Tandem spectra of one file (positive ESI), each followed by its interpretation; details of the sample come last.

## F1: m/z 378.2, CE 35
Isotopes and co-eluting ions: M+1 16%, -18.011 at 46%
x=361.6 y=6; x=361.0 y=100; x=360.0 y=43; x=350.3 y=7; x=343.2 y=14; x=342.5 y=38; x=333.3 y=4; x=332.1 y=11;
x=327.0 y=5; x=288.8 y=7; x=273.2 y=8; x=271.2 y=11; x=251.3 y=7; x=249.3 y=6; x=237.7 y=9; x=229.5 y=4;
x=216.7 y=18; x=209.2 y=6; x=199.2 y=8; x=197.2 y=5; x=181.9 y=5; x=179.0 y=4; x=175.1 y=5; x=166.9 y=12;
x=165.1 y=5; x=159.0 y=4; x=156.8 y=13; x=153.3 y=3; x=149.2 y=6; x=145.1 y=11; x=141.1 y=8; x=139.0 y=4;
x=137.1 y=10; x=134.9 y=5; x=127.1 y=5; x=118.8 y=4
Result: Best ion formula, uncertain: C18H36NO7+. The call may need more than this one scan. Elutes at 67.3 min.

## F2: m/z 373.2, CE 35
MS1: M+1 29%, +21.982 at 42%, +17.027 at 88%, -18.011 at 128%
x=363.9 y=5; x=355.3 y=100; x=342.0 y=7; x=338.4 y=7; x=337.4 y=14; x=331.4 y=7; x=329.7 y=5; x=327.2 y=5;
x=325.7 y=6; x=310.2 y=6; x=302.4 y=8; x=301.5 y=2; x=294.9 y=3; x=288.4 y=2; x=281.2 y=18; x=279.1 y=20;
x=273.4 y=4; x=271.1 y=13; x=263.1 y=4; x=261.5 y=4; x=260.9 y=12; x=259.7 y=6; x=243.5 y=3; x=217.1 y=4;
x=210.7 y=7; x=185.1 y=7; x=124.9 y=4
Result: Best ion formula, uncertain: C23H33O4+. The call may need more than this one scan. Elutes at 67.4 min.

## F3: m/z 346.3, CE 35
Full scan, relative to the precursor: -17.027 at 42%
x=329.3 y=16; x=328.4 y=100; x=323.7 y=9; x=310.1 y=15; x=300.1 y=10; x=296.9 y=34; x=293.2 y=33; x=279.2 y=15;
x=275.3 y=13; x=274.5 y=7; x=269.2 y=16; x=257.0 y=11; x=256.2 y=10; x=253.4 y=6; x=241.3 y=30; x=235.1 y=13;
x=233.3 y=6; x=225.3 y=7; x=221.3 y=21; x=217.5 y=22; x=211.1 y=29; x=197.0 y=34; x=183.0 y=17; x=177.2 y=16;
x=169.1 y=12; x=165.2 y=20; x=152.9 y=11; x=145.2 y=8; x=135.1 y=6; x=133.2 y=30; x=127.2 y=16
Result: Best ion formula, uncertain: C18H36NO5+. The call may need more than this one scan. Elutes at 67.5 min.

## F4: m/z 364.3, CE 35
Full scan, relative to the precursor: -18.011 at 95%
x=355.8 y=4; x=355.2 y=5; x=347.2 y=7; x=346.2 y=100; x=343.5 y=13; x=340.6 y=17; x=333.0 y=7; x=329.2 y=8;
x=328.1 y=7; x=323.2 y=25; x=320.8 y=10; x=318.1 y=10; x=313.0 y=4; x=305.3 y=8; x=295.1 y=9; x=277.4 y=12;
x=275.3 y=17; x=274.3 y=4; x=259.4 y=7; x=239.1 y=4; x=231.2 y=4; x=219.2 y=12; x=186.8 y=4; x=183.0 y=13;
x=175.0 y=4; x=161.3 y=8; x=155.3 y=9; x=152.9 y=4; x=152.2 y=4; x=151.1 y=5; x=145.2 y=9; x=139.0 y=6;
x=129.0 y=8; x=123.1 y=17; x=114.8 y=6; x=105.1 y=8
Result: Best ion formula, uncertain: C18H38NO6+. The call may need more than this one scan. Elutes at 67.8 min.

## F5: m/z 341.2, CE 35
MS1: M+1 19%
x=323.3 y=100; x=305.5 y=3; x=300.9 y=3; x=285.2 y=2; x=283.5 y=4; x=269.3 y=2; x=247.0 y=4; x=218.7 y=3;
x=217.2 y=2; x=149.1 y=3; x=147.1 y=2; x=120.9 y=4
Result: Best ion formula, uncertain: C23H33O2+. The call may need more than this one scan. Elutes at 67.8 min.

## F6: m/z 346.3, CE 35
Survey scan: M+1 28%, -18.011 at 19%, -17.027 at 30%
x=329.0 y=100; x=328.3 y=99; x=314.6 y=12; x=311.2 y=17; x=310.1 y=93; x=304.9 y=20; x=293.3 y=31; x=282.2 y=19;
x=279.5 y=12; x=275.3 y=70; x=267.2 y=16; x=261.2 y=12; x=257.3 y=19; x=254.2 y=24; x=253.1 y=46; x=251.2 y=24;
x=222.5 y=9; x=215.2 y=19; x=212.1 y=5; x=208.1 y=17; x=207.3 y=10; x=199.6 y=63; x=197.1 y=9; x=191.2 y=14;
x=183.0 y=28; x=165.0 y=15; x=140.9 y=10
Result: Best ion formula, uncertain: C18H36NO5+. The call may need more than this one scan. Elutes at 67.9 min.

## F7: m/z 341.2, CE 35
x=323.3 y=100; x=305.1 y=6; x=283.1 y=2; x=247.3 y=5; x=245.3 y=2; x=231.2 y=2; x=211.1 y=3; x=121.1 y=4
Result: Best ion formula, uncertain: C23H33O2+. The call may need more than this one scan. Elutes at 67.9 min.

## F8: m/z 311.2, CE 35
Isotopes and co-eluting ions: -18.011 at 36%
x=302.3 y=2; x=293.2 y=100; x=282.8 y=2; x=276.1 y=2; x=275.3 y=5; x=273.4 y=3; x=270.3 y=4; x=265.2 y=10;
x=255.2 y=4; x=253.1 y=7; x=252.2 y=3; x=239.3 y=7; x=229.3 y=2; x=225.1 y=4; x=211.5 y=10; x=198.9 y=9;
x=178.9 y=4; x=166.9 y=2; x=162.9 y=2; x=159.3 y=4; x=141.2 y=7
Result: Best ion formula, uncertain: C18H31O4+. The call may need more than this one scan. Elutes at 68.0 min.

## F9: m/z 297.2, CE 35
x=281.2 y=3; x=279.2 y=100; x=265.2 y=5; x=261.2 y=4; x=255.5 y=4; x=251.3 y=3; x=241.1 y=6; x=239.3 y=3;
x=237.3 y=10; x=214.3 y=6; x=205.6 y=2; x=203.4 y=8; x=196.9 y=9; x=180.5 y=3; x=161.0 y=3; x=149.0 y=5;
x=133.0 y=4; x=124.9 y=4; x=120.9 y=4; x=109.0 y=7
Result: Best ion formula, uncertain: C18H33O3+. The call may need more than this one scan. Elutes at 68.1 min.

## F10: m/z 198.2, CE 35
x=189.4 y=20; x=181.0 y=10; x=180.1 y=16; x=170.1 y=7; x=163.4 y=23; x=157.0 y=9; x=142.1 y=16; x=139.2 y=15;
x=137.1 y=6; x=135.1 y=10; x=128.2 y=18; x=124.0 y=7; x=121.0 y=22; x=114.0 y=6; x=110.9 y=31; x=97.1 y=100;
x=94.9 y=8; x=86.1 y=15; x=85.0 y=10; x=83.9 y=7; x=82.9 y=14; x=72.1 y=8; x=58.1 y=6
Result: Best ion formula, uncertain: C12H24NO+. The call may need more than this one scan. Elutes at 68.3 min.

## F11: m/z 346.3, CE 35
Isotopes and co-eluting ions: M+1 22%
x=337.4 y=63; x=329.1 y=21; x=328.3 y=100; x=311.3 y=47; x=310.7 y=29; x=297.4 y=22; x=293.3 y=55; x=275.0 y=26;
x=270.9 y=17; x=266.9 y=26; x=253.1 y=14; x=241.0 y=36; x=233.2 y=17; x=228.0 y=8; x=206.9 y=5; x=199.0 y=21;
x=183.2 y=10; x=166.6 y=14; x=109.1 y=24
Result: Best ion formula, uncertain: C18H36NO5+. The call may need more than this one scan. Elutes at 68.4 min.

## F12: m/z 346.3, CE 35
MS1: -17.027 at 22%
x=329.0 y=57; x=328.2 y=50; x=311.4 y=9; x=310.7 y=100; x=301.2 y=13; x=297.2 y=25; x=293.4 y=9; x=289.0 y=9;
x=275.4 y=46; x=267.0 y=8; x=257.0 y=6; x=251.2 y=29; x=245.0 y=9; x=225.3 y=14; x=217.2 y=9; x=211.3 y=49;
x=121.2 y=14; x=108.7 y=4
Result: Best ion formula, uncertain: C18H36NO5+. The call may need more than this one scan. Elutes at 68.4 min.

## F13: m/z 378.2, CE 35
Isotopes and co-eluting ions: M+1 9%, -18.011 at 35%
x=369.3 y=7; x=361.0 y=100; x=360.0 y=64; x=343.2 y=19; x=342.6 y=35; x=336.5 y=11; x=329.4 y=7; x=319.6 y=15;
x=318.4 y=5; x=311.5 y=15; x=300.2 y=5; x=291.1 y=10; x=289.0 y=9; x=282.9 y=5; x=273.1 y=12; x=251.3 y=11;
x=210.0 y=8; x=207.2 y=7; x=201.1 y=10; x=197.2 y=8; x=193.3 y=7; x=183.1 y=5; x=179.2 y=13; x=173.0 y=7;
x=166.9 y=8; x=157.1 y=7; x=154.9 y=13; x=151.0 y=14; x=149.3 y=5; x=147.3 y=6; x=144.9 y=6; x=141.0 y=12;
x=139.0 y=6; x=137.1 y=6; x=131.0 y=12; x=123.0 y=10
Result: Best ion formula, uncertain: C18H36NO7+. The call may need more than this one scan. Elutes at 68.6 min.

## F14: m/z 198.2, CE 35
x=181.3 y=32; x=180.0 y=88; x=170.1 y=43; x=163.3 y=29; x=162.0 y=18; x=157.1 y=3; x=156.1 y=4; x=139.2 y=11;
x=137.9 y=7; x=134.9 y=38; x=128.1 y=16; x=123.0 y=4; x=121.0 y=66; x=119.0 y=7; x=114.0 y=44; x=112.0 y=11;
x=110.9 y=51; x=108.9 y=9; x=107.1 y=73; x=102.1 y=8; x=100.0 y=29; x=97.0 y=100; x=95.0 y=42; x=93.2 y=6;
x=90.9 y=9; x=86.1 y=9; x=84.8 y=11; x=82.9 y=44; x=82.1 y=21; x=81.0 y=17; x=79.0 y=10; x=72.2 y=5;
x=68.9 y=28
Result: Best ion formula, uncertain: C12H24NO+. The call may need more than this one scan. Elutes at 68.7 min.

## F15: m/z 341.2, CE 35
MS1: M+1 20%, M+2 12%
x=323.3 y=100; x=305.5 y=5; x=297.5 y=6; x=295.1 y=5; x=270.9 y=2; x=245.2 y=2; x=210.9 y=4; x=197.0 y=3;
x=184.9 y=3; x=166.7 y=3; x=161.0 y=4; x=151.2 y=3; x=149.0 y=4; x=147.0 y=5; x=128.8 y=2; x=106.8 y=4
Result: Best ion formula, uncertain: C23H33O2+. The call may need more than this one scan. Elutes at 68.7 min.

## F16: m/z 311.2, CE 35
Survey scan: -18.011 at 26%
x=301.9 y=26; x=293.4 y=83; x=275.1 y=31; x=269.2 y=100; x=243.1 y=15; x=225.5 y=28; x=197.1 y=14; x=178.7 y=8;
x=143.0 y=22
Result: Best ion formula, uncertain: C18H31O4+. The call may need more than this one scan. Elutes at 68.7 min.

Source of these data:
Mass spectrometer: LTQ-FT (Thermo Fisher Scientific)
Run details: blank injection
Study: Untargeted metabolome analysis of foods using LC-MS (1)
